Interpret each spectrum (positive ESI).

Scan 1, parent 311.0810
above 20% of base peak: m/z 108.0445 [C6H6NO+] / 156.0117 [C6H6NO2S+ (piece *S(=O)(=O)c1ccc(N)cc1)] / 156.0769 [C6H10N3O2+ (piece *Nc1cc(OC)nc(OC)n1)]
5-20%: m/z 92.0498 [C6H6N+ (piece *c1ccc(N)cc1)] / 154.0615 [C6H8N3O2+ (piece *Nc1cc(OC)nc(OC)n1)] / 155.0693 / 157.0782 / 218.0221 [C6H8N3O4S+ (piece *S(=O)(=O)Nc1cc(OC)nc(OC)n1)] / 245.1007 / 311.0811 [C12H15N4O4S+ precursor]
Interpretation: Likely Sulfadimethoxine, COc1cc(NS(=O)(=O)c2ccc(N)cc2)nc(OC)n1 (C12H14N4O4S, [M+H]+). Likely class: Benzene and substituted derivatives. Estimated probability 0.79. RT = 260 s.
Ranked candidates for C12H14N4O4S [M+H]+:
Sulfadimethoxine, COc1cc(NS(=O)(=O)c2ccc(N)cc2)nc(OC)n1, p=79%
sulphamoprine, COc1cc(OC)nc(NS(=O)(=O)c2ccc(N)cc2)n1, p=9%
Sulfadoxine, COc1ncnc(NS(=O)(=O)c2ccc(N)cc2)c1OC, p=5%
none of these, p=7%

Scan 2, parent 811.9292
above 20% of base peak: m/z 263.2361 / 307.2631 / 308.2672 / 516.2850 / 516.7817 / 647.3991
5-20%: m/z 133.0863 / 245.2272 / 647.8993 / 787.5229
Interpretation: No formula scored well. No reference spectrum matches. RT = 665 s

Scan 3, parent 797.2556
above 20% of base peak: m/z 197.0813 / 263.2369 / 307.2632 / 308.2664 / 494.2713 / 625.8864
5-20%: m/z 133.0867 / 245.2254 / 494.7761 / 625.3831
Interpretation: No formula scored well. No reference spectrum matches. RT = 646 s

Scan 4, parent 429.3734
above 20% of base peak: m/z 165.0907 [C10H13O2+]
5-20%: m/z 149.0961 [C10H13O+] / 163.1119 [C11H15O+] / 164.0834 [C10H12O2+•] / 166.0937 / 177.0911 [C11H13O2+] / 191.1062 [C12H15O2+] / 205.1228 [C13H17O2+] / 219.1374 [C14H19O2+] / 429.3743 [C29H49O2+ precursor]
Interpretation: Likely formula C29H48O2 ([M+H]+, ion C29H49O2+). Likely class: Prenol lipids. Estimated probability 0.74. RT = 631 s.
Ranked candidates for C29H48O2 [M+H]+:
C=C(C)CCCC(C)CCCC(C)CCCC1(C)CCc2c(C)c(O)c(C)c(C)c2O1, p=30%
C=C(C)C(CCC(C)CCCC(C)C)CCC1(C)CCc2c(C)c(O)c(C)c(C)c2O1, p=3%
none of these, p=67%

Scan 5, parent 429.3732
above 20% of base peak: m/z 165.0909 [C10H13O2+]
5-20%: m/z 149.0961 [C10H13O+] / 163.1119 [C11H15O+] / 164.0822 [C10H12O2+•] / 166.0944 / 177.0911 [C11H13O2+] / 191.1067 [C12H15O2+] / 205.1217 [C13H17O2+] / 219.1382 [C14H19O2+] / 429.3719 [C29H49O2+ precursor]
Interpretation: Likely formula C29H48O2 ([M+H]+, ion C29H49O2+). Likely class: Prenol lipids. Estimated probability 0.74. RT = 600 s.
Ranked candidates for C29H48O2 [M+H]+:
C=C(C)CCCC(C)CCCC(C)CCCC1(C)CCc2c(C)c(O)c(C)c(C)c2O1, p=30%
C=C(C)C(CCC(C)CCCC(C)C)CCC1(C)CCc2c(C)c(O)c(C)c(C)c2O1, p=3%
none of these, p=67%

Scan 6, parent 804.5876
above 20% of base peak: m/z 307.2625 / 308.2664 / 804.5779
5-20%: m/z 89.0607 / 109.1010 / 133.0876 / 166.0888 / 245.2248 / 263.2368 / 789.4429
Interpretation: By mass alone: 109.1010 C8H13+. No formula scored well. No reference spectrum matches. RT = 672 s

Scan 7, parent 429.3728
above 20% of base peak: m/z 165.0910 [C10H13O2+]
5-20%: m/z 149.0954 [C10H13O+] / 163.1106 / 164.0824 [C10H12O2+•] / 166.0948 / 177.0915 [C11H13O2+] / 191.1074 [C12H15O2+] / 205.1214 [C13H17O2+] / 219.1378 [C14H19O2+] / 429.3737 [C29H49O2+ precursor]
Interpretation: Likely formula C29H48O2 ([M+H]+, ion C29H49O2+). Likely class: Prenol lipids. Estimated probability 0.74. RT = 662 s.
Ranked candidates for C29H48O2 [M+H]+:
C=C(C)CCCC(C)CCCC(C)CCCC1(C)CCc2c(C)c(O)c(C)c(C)c2O1, p=30%
C=C(C)C(CCC(C)CCCC(C)C)CCC1(C)CCc2c(C)c(O)c(C)c(C)c2O1, p=3%
none of these, p=67%

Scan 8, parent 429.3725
above 20% of base peak: m/z 165.0915 [C10H13O2+]
5-20%: m/z 149.0950 / 164.0817 / 166.0961 / 167.0696 / 175.1147 / 177.0876 / 191.1080 / 219.1443 / 429.3702 [C29H49O2+ precursor]
Interpretation: Composition C29H49O2+; not identified further. A better scan would help confirm this. Estimated probability 0.95. RT = 554 s

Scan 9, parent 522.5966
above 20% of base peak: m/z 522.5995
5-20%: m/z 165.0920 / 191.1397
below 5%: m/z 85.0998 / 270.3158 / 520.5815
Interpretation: Tentative composition C36H76N+. A better scan would help confirm this. RT = 603 s

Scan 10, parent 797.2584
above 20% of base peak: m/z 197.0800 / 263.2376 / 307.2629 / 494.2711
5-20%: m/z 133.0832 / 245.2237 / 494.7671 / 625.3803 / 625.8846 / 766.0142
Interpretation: No formula scored well. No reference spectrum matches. RT = 648 s

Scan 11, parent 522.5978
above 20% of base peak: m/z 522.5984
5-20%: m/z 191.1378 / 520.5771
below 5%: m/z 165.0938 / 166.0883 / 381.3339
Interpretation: Tentative composition C36H76N+. RT = 587 s

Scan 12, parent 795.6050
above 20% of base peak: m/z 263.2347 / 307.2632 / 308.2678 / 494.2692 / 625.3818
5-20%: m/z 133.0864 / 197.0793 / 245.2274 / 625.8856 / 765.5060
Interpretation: No formula scored well. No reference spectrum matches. RT = 648 s

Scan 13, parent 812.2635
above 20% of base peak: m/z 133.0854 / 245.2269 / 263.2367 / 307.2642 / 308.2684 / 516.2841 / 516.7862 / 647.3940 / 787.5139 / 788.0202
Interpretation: No formula scored well. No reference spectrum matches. RT = 669 s

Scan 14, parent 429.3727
above 20% of base peak: m/z 165.0908 [C10H13O2+]
5-20%: m/z 149.0935 / 163.1115 [C11H15O+] / 164.0831 [C10H12O2+•] / 166.0959 / 167.0708 / 177.0919 [C11H13O2+] / 191.1072 [C12H15O2+] / 205.1218 [C13H17O2+] / 429.3733 [C29H49O2+ precursor]
Interpretation: Tentative composition C29H49O2+. Estimated probability 0.58. RT = 579 s.
Ranked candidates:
Cc1c(C)c2c(c(C)c1O)C=CC(C)(CCCC(C)CCCC(C)CCCC(C)C)O2 as [M+H]+, p=30%
Tocopherylquinone, CC1=C(C)C(=O)C(CCC(C)(O)CCCC(C)CCCC(C)CCCC(C)C)=C(C)C1=O as [M+H-H2O]+, p=7%
none of these, p=63%

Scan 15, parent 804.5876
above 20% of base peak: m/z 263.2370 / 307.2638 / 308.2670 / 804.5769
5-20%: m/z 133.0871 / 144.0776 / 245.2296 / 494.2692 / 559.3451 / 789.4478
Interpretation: No formula scored well. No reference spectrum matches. RT = 675 s

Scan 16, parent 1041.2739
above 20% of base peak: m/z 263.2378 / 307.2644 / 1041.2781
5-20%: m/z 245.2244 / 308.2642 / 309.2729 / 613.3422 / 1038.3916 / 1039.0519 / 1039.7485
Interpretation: No formula scored well. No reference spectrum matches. RT = 705 s

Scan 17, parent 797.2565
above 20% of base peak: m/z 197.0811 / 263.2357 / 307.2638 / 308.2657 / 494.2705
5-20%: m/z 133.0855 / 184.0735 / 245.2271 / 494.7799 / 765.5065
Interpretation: No formula scored well. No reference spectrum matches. RT = 647 s

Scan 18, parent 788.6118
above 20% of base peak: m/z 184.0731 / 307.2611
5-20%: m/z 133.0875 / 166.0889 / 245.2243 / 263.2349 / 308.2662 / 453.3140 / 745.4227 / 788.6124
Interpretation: Tentative composition C44H87NO8P+. A better scan would help confirm this. RT = 674 s

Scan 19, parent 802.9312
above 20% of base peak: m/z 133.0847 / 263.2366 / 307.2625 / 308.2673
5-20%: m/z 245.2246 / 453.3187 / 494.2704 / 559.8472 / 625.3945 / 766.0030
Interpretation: No formula scored well. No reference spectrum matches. RT = 679 s

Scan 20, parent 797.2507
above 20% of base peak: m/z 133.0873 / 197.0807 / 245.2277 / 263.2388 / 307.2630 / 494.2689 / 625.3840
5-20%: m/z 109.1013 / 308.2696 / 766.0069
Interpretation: By mass alone: 109.1013 C8H13+. No formula scored well. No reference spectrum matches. RT = 643 s

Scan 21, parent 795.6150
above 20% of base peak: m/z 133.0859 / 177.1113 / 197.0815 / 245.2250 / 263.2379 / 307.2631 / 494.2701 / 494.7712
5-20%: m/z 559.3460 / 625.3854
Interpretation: No formula scored well. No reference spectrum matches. RT = 652 s

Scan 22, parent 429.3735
above 20% of base peak: m/z 165.0909 [C10H13O2+]
5-20%: m/z 149.0950 / 164.0773 / 166.0962 / 167.0698 / 177.0897 / 191.1047 / 205.1225 [C13H17O2+] / 429.3770 [C29H49O2+ precursor]
below 5%: m/z 219.1391 [C14H19O2+]
Interpretation: Composition C29H49O2+; not identified further. A better scan would help confirm this. Estimated probability 0.95. RT = 564 s

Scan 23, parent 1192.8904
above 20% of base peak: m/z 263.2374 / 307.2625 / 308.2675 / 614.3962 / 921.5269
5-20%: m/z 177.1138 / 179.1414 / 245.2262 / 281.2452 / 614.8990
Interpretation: No formula scored well. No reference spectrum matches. RT = 732 s

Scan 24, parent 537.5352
above 20% of base peak: m/z 282.2792 [C18H36NO+] / 283.2826 / 299.3063 [C18H39N2O+]
5-20%: m/z 281.2964 [C18H37N2+]
below 5%: m/z 284.2864 / 300.3061 / 537.5333 [C34H69N2O2+ precursor]
Interpretation: Tentatively N-[2-(hexadecanoylamino)ethyl]hexadecanamide, CCCCCCCCCCCCCCCC(=O)NCCNC(=O)CCCCCCCCCCCCCCC or a related isomer (C34H68N2O2, [M+H]+). Likely class: Fatty Acyls. Estimated probability 0.53. RT = 715 s.
Ranked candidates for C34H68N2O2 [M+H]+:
N-[2-(hexadecanoylamino)ethyl]hexadecanamide, CCCCCCCCCCCCCCCC(=O)NCCNC(=O)CCCCCCCCCCCCCCC, p=53%
none of these, p=47%

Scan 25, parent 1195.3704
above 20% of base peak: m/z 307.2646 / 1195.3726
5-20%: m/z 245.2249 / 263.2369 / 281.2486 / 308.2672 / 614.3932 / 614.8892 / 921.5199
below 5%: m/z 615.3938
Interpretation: No formula scored well. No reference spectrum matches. RT = 717 s

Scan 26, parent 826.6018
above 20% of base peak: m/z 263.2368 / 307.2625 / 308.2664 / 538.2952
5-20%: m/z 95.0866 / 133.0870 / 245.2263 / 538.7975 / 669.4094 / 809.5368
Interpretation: No formula scored well. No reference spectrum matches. RT = 667 s

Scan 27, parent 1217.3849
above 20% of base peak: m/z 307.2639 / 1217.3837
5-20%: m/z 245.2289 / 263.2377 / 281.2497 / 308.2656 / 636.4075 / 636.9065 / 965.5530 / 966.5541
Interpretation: No formula scored well. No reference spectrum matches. RT = 720 s

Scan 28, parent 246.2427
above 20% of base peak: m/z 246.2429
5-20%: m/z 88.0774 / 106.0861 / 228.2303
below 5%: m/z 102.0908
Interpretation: Composition C14H32NO2+; not identified further. A better scan would help confirm this. RT = 302 s

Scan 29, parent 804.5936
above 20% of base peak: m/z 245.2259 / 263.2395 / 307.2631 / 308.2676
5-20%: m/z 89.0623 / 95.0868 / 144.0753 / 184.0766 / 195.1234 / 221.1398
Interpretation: No formula scored well. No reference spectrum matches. RT = 636 s

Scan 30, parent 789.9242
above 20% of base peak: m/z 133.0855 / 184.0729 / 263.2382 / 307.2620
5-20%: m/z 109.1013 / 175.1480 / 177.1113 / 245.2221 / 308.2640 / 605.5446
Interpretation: By mass alone: 109.1013 C8H13+. No formula scored well. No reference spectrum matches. RT = 643 s

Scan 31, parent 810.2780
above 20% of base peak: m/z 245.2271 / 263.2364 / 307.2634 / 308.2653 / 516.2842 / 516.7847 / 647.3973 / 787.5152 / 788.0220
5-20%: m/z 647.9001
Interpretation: No formula scored well. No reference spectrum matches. RT = 664 s

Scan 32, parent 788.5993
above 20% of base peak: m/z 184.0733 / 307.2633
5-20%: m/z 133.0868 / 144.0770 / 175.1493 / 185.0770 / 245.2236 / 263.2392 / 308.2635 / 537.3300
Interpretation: No formula scored well. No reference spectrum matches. RT = 666 s

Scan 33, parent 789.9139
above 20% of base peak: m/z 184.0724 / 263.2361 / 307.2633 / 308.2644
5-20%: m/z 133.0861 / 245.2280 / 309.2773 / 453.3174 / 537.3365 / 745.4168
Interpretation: No formula scored well. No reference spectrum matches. RT = 674 s

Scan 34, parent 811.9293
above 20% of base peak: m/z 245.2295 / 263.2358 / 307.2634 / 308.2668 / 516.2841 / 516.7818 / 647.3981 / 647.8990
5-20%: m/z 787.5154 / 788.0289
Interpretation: No formula scored well. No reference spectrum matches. RT = 679 s

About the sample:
Instrument: maXis
Preparation in this study: Ethanol extraction of food samples; C18 reversed-phase UHPLC on a Bruker maXis Impact, positive-mode LC-MS/MS.
Method: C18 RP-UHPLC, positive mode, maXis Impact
Material: standard mix
Run type: standard
Title: GFOP - Food - Plate15 grain
